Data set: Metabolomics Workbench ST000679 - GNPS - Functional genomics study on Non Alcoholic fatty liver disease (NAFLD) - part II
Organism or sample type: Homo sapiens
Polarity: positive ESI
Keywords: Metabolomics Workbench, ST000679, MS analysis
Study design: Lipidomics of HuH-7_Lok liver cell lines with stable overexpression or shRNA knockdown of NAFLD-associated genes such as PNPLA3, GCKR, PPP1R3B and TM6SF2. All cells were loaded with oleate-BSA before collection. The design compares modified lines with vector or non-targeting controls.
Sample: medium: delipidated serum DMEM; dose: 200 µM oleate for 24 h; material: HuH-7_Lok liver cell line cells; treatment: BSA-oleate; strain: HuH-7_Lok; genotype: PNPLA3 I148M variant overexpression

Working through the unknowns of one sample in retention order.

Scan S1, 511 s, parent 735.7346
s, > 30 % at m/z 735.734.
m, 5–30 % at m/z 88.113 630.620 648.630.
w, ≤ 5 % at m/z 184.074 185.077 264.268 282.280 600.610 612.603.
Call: Low-mass fragments fit 88.113 C5H14N+. Tentative formulas, best first: C47H95N2O3+ 0.26. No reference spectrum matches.

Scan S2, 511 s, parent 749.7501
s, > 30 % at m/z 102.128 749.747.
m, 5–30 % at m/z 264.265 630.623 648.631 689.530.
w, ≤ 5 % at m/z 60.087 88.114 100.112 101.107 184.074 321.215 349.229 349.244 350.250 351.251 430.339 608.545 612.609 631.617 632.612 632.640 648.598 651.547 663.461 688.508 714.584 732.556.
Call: Low-mass fragments fit 102.128 C6H16N+, 100.112 C6H14N+. No formula scored well. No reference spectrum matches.

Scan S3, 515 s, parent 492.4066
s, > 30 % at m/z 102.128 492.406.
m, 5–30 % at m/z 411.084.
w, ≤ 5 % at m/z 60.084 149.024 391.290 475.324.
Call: Low-mass fragments fit 102.128 C6H16N+. Tentative formulas, best first: C30H54NO4+ 0.52. If right, neutral C30H53NO4, [M+H]+. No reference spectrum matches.

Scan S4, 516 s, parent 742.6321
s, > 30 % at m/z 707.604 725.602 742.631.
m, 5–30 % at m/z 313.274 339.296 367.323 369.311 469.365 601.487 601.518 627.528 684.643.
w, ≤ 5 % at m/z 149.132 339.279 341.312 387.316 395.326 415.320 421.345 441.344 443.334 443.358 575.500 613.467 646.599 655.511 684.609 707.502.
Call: Tentative composition C47H84NO5+. This scan alone may not settle the call.

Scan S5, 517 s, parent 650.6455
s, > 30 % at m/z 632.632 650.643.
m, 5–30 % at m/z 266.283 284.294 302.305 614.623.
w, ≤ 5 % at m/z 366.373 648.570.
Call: A weak lead: Cer 42:1;O2, C42H83NO3, [M+H]+.
Peaks: 266.283 C18H36N+; 284.294 C18H38NO+; 302.305 C18H40NO2+; 614.623 C42H80NO+; 632.632 C42H82NO2+; 650.643 precursor

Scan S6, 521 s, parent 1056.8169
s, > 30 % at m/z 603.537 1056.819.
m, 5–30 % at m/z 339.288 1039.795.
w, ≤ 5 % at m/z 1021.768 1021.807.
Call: Tentative composition C60H115NO11P+.
Candidates for C60H111O11P [M+NH4]+, with the chance of each: CCCCCCCCC=CCCCCCCCC(=O)OCC(O)COP(=O)(O)OCC(COC(=O)CCCCCCCC=CCCCCCCCC)OC(=O)CCCCCCCC=CCCCCCCCC 10%; CCCCCCCCC=CCCCCCCCC(=O)OCC(COP(=O)(O)OCC(CO)OC(=O)CCCCCCCC=CCCCCCCCC)OC(=O)CCCCCCCC=CCCCCCCCC 6%; other 84%
Peaks: 339.288 C21H39O3+; 603.537 C39H71O4+; 1039.795 C60H112O11P+; 1056.819 precursor

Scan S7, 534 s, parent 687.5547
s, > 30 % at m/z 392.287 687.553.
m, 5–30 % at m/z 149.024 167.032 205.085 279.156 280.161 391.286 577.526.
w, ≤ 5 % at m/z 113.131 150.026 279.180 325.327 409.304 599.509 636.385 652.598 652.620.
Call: Tentative composition C41H76NaO6+.
Peaks: 149.024 C8H5O3+; 167.032 C6H8NaO4+; 279.156 C14H24NaO4+; 391.286 C24H39O4+; 687.553 precursor

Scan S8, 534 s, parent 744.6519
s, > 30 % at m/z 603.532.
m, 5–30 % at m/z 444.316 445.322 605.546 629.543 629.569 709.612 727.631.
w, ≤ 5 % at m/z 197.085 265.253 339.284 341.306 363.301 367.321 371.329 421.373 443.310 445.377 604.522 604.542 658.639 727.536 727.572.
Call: Ion C47H86NO5+, likely [M+NH4]+ of C47H82O5; structure open.
Peaks: 603.532 C39H71O4+; 605.546 C39H73O4+; 629.569 C45H73O+; 709.612 C47H81O4+

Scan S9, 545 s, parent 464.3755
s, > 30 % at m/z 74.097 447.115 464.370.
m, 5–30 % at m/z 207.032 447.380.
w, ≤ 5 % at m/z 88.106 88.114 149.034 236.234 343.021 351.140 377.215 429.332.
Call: Tentative composition C28H50NO4+. This scan alone may not settle the call.
Peaks: 74.097 C4H12N+; 464.370 precursor

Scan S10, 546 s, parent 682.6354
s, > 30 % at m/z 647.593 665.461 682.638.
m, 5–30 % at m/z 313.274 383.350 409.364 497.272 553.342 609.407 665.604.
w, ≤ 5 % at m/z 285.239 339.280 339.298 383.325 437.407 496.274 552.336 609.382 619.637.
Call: Ion C42H84NO5+, likely [M+NH4]+ of C42H80O5; structure open. Likely class: Glycerolipids. This scan alone may not settle the call.
Peaks: 313.274 C19H37O3+; 383.350 C24H47O3+; 647.593 C42H79O4+; 665.604 C42H81O5+; 682.638 precursor

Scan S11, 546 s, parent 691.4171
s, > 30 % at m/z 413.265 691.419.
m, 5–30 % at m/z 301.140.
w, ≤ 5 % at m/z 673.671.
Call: Tentative composition C40H60NaO8+. This scan alone may not settle the call.
Peaks: 301.140 C16H22NaO4+; 413.265 C24H38NaO4+; 691.419 precursor

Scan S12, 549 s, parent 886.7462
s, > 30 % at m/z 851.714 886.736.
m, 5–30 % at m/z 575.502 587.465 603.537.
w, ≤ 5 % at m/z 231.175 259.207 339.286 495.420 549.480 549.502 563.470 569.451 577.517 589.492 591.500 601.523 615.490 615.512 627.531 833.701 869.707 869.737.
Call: Tentative composition C55H100NO7+.
Peaks: 231.175 C16H23O+; 575.502 C37H67O4+; 587.465 C37H63O5+; 601.523 C39H69O4+; 603.537 C39H71O4+; 851.714 C55H95O6+

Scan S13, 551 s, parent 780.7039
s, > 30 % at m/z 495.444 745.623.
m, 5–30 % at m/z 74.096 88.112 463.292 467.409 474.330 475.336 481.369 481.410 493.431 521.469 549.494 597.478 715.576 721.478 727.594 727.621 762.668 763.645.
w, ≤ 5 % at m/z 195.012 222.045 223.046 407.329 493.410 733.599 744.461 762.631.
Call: Low-mass fragments fit 88.112 C5H14N+, 74.096 C4H12N+. No formula scored well. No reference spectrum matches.

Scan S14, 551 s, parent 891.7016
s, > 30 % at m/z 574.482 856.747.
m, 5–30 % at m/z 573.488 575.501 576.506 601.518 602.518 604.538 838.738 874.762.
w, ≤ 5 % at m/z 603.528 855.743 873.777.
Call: Tentative composition C55H96NaO7+. This ion alone may not settle the call.

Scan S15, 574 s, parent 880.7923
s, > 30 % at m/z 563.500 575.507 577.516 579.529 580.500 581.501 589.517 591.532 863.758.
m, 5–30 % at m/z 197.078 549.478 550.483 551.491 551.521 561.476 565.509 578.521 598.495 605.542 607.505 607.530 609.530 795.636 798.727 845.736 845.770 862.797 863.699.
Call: Tentative composition C54H106NO7+.
Peaks: 549.478 C34H63NO4+•; 550.483 C34H64NO4+; 561.476 C32H65O7+; 563.500 C36H67O4+; 577.516 C37H69O4+; 591.532 C38H71O4+; 607.530 C38H71O5+

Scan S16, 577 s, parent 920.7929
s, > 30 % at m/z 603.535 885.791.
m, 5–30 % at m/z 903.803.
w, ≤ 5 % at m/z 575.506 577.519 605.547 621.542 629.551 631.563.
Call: Tentative composition C56H106NO8+.
Peaks: 603.535 C39H71O4+; 621.542 C39H73O5+

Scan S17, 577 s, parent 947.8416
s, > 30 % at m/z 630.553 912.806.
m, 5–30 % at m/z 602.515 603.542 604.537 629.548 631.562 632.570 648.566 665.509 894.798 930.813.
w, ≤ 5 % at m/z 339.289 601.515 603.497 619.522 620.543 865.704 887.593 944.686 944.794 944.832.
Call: Neutral losses: NH3 to 930.813, H2O + NH3 to 912.806. No formula scored well. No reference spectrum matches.

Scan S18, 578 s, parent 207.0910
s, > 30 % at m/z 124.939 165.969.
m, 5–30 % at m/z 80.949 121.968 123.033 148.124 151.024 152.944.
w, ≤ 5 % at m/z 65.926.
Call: Likely inorganic or metal-containing ion.

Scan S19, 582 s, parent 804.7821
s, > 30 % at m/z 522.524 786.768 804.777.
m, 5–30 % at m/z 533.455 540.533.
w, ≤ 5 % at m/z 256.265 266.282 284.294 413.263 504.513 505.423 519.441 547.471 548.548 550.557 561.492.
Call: Tentative composition C52H102NO4+.
Candidates for C52H101NO4 [M+H]+, with the chance of each: CCCCCCCCC=CCCCCCCCC(=O)OCC(NC(=O)CCCCCCCCCCCCCCC)C(O)CCCCCCCCCCCCCCC (in silico) 14%; other 86%
Peaks: 504.513 C34H66NO+; 522.524 C34H68NO2+; 540.533 C34H70NO3+; 786.768 C52H100NO3+; 804.777 precursor
